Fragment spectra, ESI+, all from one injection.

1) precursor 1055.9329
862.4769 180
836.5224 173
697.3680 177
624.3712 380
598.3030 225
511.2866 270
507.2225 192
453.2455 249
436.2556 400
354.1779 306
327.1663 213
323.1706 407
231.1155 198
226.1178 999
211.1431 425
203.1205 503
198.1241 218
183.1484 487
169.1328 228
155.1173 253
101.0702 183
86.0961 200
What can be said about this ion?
Small ions: 101.0702 C4H9N2O+, 86.0961 C5H12N+. No formula scored well. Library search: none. Retention 5.1 min.

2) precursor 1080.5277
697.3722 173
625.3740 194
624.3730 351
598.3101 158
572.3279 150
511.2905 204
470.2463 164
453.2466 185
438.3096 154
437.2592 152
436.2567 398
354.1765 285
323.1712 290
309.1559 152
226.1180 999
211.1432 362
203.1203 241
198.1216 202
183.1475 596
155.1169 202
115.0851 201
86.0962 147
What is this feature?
Small ions: 115.0851 C5H11N2O+, 86.0962 C5H12N+. No formula scored well. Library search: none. Retention 5.1 min.

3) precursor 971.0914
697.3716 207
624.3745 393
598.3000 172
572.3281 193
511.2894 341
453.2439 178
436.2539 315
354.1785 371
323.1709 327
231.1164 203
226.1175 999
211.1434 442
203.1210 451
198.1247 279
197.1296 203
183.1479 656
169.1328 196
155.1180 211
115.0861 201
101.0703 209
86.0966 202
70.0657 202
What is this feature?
Small ions: 155.1180 C8H15N2O+, 115.0861 C5H11N2O+, 101.0703 C4H9N2O+, 86.0966 C5H12N+, 70.0657 C4H8N+. No formula scored well. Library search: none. Retention 5.2 min.

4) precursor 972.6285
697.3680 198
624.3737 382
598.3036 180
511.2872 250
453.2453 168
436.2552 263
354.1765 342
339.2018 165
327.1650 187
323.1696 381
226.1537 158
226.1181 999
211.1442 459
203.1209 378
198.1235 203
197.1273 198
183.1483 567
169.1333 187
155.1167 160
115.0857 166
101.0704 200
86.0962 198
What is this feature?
Small ions: 169.1333 C9H17N2O+, 115.0857 C5H11N2O+, 101.0704 C4H9N2O+, 86.0962 C5H12N+. No formula scored well. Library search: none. Retention 5.1 min.

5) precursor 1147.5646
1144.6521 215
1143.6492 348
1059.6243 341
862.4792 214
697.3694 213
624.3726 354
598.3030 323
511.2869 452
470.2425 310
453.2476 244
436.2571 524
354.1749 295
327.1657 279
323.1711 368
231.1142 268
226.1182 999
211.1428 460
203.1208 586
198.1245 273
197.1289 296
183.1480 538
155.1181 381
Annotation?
Small ions: 155.1181 C8H15N2O+. No formula scored well. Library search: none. Retention 5.2 min.

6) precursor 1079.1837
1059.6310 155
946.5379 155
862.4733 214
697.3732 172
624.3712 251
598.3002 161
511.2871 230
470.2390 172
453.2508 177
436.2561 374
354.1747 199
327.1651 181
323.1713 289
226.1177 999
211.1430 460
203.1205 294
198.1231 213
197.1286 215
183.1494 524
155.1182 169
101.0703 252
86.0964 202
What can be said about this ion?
Small ions: 155.1182 C8H15N2O+, 101.0703 C4H9N2O+, 86.0964 C5H12N+. No formula scored well. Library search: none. Retention 5.1 min.

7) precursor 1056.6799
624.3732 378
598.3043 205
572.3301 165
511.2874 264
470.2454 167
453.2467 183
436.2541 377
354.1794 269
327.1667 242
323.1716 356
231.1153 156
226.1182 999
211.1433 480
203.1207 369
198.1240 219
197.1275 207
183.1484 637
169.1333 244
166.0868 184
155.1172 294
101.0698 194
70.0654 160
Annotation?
Small ions: 169.1333 C9H17N2O+, 101.0698 C4H9N2O+, 70.0654 C4H8N+. No formula scored well. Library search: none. Retention 5.1 min.

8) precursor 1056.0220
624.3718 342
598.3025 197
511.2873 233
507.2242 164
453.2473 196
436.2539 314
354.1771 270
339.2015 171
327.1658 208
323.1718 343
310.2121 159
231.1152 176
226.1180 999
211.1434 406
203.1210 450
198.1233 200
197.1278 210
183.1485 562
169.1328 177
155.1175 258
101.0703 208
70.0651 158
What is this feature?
Small ions: 101.0703 C4H9N2O+, 70.0651 C4H8N+. No formula scored well. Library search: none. Retention 5.2 min.

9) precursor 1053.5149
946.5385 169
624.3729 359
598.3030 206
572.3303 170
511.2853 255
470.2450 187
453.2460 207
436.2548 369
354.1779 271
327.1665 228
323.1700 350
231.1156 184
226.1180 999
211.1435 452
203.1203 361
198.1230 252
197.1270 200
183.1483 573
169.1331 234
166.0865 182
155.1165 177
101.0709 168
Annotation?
Small ions: 166.0865 C9H12NO2+, 101.0709 C4H9N2O+. No formula scored well. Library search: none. Retention 5.1 min.

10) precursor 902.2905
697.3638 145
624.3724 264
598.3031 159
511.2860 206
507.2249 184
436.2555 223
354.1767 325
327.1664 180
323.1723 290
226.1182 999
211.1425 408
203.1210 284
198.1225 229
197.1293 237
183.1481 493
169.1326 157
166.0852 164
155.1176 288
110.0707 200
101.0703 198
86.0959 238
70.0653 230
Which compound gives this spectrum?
Small ions: 155.1176 C8H15N2O+, 101.0703 C4H9N2O+, 86.0959 C5H12N+, 70.0653 C4H8N+. No formula scored well. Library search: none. Retention 5.1 min.

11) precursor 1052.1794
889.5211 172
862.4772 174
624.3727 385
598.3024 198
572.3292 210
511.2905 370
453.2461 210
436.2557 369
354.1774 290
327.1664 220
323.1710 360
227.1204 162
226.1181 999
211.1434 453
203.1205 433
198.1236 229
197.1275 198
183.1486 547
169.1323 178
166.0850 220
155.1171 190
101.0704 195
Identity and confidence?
Small ions: 101.0704 C4H9N2O+. No formula scored well. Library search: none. Retention 5.1 min.

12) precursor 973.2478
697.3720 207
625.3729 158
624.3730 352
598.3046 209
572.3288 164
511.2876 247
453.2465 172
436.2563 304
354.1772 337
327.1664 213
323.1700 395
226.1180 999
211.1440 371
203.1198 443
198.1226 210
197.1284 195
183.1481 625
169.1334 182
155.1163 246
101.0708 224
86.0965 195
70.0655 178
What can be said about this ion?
Small ions: 169.1334 C9H17N2O+, 101.0708 C4H9N2O+, 86.0965 C5H12N+, 70.0655 C4H8N+. No formula scored well. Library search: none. Retention 5.1 min.

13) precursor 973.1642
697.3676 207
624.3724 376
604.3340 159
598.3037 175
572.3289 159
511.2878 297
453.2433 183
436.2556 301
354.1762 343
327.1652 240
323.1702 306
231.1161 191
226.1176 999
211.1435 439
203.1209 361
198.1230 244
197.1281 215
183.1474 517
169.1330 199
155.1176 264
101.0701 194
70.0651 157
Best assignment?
Small ions: 155.1176 C8H15N2O+, 101.0701 C4H9N2O+, 70.0651 C4H8N+. No formula scored well. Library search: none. Retention 5.2 min.

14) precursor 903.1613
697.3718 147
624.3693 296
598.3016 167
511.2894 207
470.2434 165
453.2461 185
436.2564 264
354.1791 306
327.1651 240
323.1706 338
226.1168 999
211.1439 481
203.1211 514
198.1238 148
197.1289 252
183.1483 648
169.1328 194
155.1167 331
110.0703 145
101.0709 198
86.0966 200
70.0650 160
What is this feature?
Small ions: 110.0703 C5H8N3+, 101.0709 C4H9N2O+, 86.0966 C5H12N+, 70.0650 C4H8N+. No formula scored well. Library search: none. Retention 5.2 min.

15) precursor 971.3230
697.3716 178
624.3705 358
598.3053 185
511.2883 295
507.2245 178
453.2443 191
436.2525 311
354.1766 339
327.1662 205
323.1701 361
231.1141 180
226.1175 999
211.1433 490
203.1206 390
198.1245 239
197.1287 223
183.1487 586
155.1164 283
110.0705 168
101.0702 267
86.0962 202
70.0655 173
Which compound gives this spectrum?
Small ions: 110.0705 C5H8N3+, 101.0702 C4H9N2O+, 86.0962 C5H12N+, 70.0655 C4H8N+. No formula scored well. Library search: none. Retention 5.2 min.

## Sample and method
Species: Homo sapiens
Acquired on: maXis
Study design: Human breast milk from mothers of late preterm infants was profiled by untargeted metabolomics.
Preparation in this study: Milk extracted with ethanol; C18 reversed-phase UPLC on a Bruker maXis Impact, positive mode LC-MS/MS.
Material: breast milk
Extract: ethanol
Method: C18 RP-UPLC, positive mode, Bruker maXis Impact
Clinical group: healthy
Keywords: SEED, untargeted metabolomics, human breast milk
Accession: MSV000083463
